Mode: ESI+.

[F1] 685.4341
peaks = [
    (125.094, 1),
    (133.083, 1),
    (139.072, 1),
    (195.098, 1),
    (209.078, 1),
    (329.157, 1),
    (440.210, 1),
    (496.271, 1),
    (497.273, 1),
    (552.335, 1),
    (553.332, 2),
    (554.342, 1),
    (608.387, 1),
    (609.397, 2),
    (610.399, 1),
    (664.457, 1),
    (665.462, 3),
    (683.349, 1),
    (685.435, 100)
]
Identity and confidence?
Tentative composition C42H63NaO4P+. This ion alone may not settle the call. Observed at 653 s.

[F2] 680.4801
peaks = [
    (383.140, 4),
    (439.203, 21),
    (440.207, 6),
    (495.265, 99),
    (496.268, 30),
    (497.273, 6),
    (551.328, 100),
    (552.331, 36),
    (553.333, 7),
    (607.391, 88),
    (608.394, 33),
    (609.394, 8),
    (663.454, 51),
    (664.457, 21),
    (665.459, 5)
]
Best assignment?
Likely Tris(2,4-di-tert-butylphenyl)phosphate, CC(C)(C)c1ccc(OP(=O)(Oc2ccc(C(C)(C)C)cc2C(C)(C)C)Oc2ccc(C(C)(C)C)cc2C(C)(C)C)c(C(C)(C)C)c1 (C42H63O4P, [M+NH4]+). Observed at 655 s.
Ranked candidates for C42H63O4P [M+NH4]+: Tris(2,4-di-tert-butylphenyl)phosphate, CC(C)(C)c1ccc(OP(=O)(Oc2ccc(C(C)(C)C)cc2C(C)(C)C)Oc2ccc(C(C)(C)C)cc2C(C)(C)C)c(C(C)(C)C)c1 (80%) | none of these (20%)
Peaks: 607.391 C38H56O4P+ | 551.328 C34H48O4P+ | 495.265 C30H40O4P+ | 439.203 C26H32O4P+ | 383.140 C22H24O4P+

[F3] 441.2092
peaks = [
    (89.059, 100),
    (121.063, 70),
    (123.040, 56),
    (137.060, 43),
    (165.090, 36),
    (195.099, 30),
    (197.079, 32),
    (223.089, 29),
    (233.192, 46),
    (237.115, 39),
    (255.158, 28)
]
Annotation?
Likely formula C20H34O9 ([M+Na]+, ion C20H34NaO9+). A better scan would help confirm this. Observed at 677 s.
Peaks: 255.158 C14H23O4+ | 197.079 C10H13O4+ | 195.099 C9H16NaO3+ | 165.090 C10H13O2+ | 123.040 C5H8NaO2+ | 89.059 C4H9O2+

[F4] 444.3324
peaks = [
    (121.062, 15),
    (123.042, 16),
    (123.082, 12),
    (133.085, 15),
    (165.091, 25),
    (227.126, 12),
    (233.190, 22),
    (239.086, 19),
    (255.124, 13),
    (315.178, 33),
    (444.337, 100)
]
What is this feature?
Composition C24H46NO6+; not identified further. A better scan would help confirm this. Observed at 690 s.

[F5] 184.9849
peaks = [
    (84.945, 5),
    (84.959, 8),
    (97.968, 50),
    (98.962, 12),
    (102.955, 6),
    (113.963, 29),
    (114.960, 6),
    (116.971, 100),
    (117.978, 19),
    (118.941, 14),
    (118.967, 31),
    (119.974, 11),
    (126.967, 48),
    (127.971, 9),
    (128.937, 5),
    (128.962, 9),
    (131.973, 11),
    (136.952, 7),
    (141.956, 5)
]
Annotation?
Reads as inorganic or metal-containing ion. Observed at 733 s.

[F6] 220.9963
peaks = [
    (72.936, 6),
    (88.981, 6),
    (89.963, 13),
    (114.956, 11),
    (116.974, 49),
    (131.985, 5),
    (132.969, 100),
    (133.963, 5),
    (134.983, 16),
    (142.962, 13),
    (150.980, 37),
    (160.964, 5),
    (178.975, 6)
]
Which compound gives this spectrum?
Reads as inorganic or metal-containing ion. Observed at 741 s.

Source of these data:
Sample origin: Homo sapiens
Instrument: maXis
Material: urine
Treatment: flash freeze
Title: Urine Storage Study 5.16.22
Tags: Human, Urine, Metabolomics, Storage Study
